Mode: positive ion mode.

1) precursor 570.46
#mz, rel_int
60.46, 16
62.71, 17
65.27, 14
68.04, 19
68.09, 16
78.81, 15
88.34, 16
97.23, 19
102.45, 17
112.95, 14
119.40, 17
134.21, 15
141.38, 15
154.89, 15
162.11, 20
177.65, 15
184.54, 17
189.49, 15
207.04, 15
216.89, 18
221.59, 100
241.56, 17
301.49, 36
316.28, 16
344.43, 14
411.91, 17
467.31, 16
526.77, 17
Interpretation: The ion is C29H64NO9+. A better scan would help confirm this. Elutes at 6.1 min. Energy setting: 30.

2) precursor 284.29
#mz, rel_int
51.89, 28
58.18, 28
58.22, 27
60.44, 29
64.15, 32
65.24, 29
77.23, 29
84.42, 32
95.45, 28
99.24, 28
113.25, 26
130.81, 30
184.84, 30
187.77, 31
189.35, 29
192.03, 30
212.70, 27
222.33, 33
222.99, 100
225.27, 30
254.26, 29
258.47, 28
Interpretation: Tentative composition C18H38NO+. Another ion of the same compound would help confirm this. Elutes at 6.1 min. Energy setting: 30.

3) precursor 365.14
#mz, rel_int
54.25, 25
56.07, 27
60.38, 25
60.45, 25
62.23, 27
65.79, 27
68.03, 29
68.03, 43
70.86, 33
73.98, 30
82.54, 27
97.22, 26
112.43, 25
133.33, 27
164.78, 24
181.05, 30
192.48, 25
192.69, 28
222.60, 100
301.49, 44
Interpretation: Tentative composition C20H22NaO5+. Another ion of the same compound would help confirm this. Elutes at 6.1 min. Energy setting: 30.

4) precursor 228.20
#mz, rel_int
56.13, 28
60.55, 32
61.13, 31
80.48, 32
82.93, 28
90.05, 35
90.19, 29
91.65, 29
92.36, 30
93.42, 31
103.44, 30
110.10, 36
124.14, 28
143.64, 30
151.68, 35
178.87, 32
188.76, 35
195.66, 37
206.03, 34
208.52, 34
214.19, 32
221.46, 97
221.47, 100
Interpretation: The ion is C13H26NO2+. A better scan would help confirm this. Elutes at 6.1 min. Energy setting: 30.

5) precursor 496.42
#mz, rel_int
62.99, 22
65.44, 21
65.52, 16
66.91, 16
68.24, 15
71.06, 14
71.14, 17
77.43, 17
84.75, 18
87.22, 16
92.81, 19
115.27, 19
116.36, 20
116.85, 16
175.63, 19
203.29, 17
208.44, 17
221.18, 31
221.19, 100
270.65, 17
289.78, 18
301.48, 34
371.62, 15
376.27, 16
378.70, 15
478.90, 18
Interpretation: The ion is C26H58NO7+. A better scan would help confirm this. Elutes at 6.1 min. Energy setting: 30.

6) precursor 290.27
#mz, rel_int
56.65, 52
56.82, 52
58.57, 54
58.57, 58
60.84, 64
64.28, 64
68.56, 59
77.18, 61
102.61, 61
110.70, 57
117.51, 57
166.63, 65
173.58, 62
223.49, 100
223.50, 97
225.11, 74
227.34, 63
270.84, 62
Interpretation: The ion is C16H36NO3+. A better scan would help confirm this. Elutes at 6.1 min. Energy setting: 30.

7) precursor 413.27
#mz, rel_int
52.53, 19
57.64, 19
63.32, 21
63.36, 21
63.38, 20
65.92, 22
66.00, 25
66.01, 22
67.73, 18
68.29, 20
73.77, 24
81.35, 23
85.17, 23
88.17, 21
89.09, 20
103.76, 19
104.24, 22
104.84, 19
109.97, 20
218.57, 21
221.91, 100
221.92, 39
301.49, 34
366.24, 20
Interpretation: Tentative composition C24H38NaO4+. A better scan would help confirm this. Elutes at 6.2 min. Energy setting: 30.

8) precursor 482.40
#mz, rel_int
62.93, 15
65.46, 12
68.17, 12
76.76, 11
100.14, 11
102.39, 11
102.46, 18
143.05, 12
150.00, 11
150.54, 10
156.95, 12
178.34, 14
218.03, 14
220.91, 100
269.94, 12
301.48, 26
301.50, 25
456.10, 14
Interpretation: The ion is C25H56NO7+. A better scan would help confirm this. Elutes at 6.2 min. Energy setting: 30.

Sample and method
MS platform: Thermo Q Exactive HF-X Orbitrap
Sample: run type: pooled QC; method: reversed phase C30, polarity switching; chromatography: Reversed phase; Thermo Accucore C30 (150 x 2.1 mm, 2.6 µm); sample source: Plasma VLDL Fraction; material: Blood (plasma)
Data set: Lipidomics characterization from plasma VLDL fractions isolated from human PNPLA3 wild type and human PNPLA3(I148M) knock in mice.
